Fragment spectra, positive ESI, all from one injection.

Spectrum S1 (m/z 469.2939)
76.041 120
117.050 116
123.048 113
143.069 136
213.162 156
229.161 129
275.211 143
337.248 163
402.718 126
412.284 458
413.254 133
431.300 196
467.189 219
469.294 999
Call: Mass differences fit C5H8O4 to 337.248. Retention time: 259 s.

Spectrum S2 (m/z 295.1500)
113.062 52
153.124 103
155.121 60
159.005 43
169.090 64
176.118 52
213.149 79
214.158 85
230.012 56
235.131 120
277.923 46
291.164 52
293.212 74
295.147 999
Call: Ion formula probably C14H24NaO5+. A better scan would help confirm this. Retention time: 260 s.

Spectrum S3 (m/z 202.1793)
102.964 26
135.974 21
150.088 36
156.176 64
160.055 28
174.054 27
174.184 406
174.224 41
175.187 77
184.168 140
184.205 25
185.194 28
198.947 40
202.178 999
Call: C11H24NO2+; most likely C11H23NO2 as [M+H]+. No structure assigned. A better scan would help confirm this. Retention time: 261 s.
Peak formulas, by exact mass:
174.184 C10H24NO+ (CO lost)
184.168 C11H22NO+ (H2O lost)
202.178 C11H24NO2+ (precursor)

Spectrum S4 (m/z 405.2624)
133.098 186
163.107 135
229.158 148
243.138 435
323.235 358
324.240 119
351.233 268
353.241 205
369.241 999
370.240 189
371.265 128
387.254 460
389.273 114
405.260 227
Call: The ion is C24H37O5+. A better scan would help confirm this. Retention time: 262 s.

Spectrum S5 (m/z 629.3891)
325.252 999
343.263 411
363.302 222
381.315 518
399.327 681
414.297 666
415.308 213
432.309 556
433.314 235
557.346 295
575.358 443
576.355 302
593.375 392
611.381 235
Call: Ion formula probably C33H57O11+. A better scan would help confirm this. Retention time: 263 s.

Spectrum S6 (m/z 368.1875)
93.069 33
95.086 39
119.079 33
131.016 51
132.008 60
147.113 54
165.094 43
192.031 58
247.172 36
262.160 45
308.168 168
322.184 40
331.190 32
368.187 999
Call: Ion formula probably C19H30NO4S+. A better scan would help confirm this. Retention time: 266 s.

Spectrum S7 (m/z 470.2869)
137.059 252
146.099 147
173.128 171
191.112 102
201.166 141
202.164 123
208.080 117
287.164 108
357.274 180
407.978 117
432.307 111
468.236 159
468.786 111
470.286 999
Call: The ion is C26H41NNaO5+. Another ion of the same compound would help confirm this. Retention time: 267 s.

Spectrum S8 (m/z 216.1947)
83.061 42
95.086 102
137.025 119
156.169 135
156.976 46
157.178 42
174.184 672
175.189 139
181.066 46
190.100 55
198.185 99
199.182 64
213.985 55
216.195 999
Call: C12H26NO2+; most likely C12H25NO2 as [M+H]+. No structure assigned. A better scan would help confirm this. Retention time: 268 s.
Peak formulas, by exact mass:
95.086 C7H11+
174.184 C10H24NO+ (C2H2O lost)
216.195 C12H26NO2+ (precursor)

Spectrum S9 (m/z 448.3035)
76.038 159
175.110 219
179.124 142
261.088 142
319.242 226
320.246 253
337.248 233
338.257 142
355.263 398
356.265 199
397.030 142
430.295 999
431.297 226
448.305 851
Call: Tentatively 7-oxo-glycolithocholate, CC(CCC(=O)NCC(=O)O)C1CCC2C3C(=O)CC4CC(O)CCC4(C)C3CCC12C or a related isomer (C26H41NO5, [M+H]+). Retention time: 269 s.

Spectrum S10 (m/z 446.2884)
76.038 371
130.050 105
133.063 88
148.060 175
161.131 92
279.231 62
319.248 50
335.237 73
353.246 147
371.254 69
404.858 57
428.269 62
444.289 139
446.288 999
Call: Ion formula probably C26H40NO5+. Retention time: 272 s.
Peak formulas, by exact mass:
76.038 C2H6NO2+
130.050 C5H8NO3+
133.063 C9H9O+
148.060 C5H10NO4+
161.131 C12H17+
279.231 C18H31O2+
335.237 C24H31O+
353.246 C24H33O2+ (C2H7NO3 lost)
371.254 C24H35O3+ (C2H5NO2 lost)
446.288 C26H40NO5+ (precursor)
Structure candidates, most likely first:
7-oxo-glycodeoxycholate, CC(CCC(=O)NCC(=O)O)C1CCC2C3C(=O)CC4CC(O)CCC4(C)C3CC(O)C12C as [M+H-H2O]+ (14%)
CC(CCC(=O)NCC(=O)O)C1CCC2C3C(O)CC4CC(O)C=CC4(C)C3C=CC12C as [M+H]+ (5%)
other (81%)

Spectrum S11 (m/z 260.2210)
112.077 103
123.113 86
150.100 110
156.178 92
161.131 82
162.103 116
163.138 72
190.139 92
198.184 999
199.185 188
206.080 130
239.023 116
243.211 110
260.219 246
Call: C14H30NO3+; most likely C14H29NO3 as [M+H]+. No structure assigned. A better scan would help confirm this. Retention time: 272 s.
Peak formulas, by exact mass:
161.131 C12H17+ (C2H13NO3 lost)
198.184 C12H24NO+ (C2H6O2 lost)
260.219 C14H30NO3+ (precursor)
Structure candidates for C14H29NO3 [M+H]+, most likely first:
N-[2-(2-hydroxyethoxy)ethyl]decanamide, CCCCCCCCCC(=O)NCCOCCO (14%)
N-[2-(2-hydroxyethoxy)ethyl]-N-octylacetamide, CCCCCCCCN(CCOCCO)C(C)=O (5%)
N-[3-(2-hydroxyethoxy)propyl]nonanamide, CCCCCCCCC(=O)NCCCOCCO (4%)
other (77%)

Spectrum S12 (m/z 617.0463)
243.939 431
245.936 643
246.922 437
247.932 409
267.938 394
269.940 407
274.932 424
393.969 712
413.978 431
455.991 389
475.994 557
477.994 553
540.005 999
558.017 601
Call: Reads as inorganic or metal-containing ion. Retention time: 274 s.

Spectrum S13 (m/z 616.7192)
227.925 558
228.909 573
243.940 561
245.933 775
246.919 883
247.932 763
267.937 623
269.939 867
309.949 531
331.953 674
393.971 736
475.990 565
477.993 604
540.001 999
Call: Reads as inorganic or metal-containing ion. A better scan would help confirm this. Retention time: 274 s.

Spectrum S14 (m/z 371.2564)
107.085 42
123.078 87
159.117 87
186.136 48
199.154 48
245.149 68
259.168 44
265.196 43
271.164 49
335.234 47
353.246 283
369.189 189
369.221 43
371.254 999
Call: The ion is C24H35O3+. Retention time: 276 s.

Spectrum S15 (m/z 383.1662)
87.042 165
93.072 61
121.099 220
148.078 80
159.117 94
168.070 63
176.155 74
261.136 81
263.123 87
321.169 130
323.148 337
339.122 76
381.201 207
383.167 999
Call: Ion formula probably C17H28NaO8+. A better scan would help confirm this. Retention time: 277 s.

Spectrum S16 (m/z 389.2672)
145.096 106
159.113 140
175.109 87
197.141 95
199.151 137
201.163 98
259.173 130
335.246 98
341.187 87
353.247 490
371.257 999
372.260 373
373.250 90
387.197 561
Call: C24H37O4+; most likely C24H36O4 as [M+H]+. No structure assigned. Retention time: 277 s.
Peak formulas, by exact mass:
175.109 C12H15O+
201.163 C15H21+
353.247 C24H33O2+ (2 H2O lost)
371.257 C24H35O3+ (H2O lost)
Structure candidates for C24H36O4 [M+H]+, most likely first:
3,12-Diketocholanic acid, CC(CCC(=O)O)C1CCC2C3CCC4CC(=O)CCC4(C)C3CC(=O)C12C (16%)
3,11-Dioxo-5beta-cholan-24-oic Acid, CC(CCC(=O)O)C1CCC2C3CCC4CC(=O)CCC4(C)C3C(=O)CC12C (5%)
CC12CCC(=O)CC1CCC1C2CCC2(C)C1CC1CC(CCC(=O)O)C12O (3%)
other (76%)

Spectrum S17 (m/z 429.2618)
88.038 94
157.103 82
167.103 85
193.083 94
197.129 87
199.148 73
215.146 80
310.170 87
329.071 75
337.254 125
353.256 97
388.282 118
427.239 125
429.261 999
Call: Ion formula probably C24H38NaO5+. A better scan would help confirm this. Retention time: 277 s.

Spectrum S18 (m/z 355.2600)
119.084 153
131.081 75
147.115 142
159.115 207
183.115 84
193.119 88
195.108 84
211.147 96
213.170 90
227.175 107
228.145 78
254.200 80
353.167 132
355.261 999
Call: The ion is C24H35O2+. A better scan would help confirm this. Retention time: 278 s.

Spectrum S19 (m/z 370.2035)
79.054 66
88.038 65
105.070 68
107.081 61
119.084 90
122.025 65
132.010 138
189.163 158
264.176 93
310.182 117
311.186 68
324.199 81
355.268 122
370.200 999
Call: Ion formula probably C19H32NO4S+. Retention time: 280 s.
Peak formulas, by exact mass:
79.054 C6H7+
88.038 C3H6NO2+
105.070 C8H9+
119.084 C9H11+
132.010 C4H6NO2S+
189.163 C14H21+
264.176 C16H26NS+
310.182 C17H28NO2S+ (C2H4O2 lost)
324.199 C18H30NO2S+ (CH2O2 lost)
370.200 C19H32NO4S+ (precursor)

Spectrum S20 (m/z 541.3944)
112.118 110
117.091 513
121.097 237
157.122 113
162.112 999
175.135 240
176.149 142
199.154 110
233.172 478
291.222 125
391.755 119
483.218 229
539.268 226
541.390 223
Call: The ion is C27H57O10+. A better scan would help confirm this. Much of the strong signal is not assigned to this ion. Retention time: 282 s.

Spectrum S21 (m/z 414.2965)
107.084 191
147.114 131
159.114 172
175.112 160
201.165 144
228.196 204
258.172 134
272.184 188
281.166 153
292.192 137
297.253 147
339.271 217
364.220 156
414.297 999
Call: The ion is C26H40NO3+. A better scan would help confirm this. Retention time: 284 s.

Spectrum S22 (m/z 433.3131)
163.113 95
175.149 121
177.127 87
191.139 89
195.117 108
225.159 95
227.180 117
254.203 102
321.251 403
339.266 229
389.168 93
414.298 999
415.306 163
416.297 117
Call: Ion formula probably C23H45O7+. Possibly formed in the source. Retention time: 284 s.

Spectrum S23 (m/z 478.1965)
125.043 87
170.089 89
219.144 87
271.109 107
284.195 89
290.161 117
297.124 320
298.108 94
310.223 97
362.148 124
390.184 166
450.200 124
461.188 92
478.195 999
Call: Ion formula probably C26H28N3O6+. A better scan would help confirm this. Retention time: 285 s.

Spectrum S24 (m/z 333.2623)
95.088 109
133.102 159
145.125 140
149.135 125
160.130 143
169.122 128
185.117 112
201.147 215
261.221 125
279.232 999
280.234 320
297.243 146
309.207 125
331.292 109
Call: Ion formula probably C18H37O5+. Retention time: 285 s.

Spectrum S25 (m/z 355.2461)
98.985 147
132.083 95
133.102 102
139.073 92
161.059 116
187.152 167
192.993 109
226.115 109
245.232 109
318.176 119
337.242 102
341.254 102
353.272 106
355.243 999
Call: Ion formula probably C18H36NaO5+. Another ion of the same compound would help confirm this. Retention time: 286 s.

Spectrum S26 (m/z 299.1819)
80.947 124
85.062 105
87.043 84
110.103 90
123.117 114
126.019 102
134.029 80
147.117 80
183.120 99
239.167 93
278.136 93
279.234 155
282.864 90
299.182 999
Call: Ion formula probably C16H27O5+. A better scan would help confirm this. Retention time: 286 s.

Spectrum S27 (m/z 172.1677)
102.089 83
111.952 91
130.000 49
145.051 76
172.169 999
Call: The ion is C10H22NO+. A better scan would help confirm this. Retention time: 286 s.

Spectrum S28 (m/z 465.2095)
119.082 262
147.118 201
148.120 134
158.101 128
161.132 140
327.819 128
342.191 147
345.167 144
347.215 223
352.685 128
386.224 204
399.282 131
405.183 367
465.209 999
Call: Ion formula probably C22H34NaO9+. A better scan would help confirm this. Retention time: 287 s.

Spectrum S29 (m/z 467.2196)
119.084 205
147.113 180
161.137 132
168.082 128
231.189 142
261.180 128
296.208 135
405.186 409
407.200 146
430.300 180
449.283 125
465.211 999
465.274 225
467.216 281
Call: Ion formula probably C22H36NaO9+. A better scan would help confirm this. Retention time: 288 s.

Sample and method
Organism: Homo sapiens
Mass spectrometer: maXis impact HD
Extract: 90% ethanol-water
Material: stool (fecal swab)
Method: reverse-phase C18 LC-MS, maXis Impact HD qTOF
Dataset: American Gut Phase 1 - Metabolomics
Tags: human, stool, fecal, metabolome
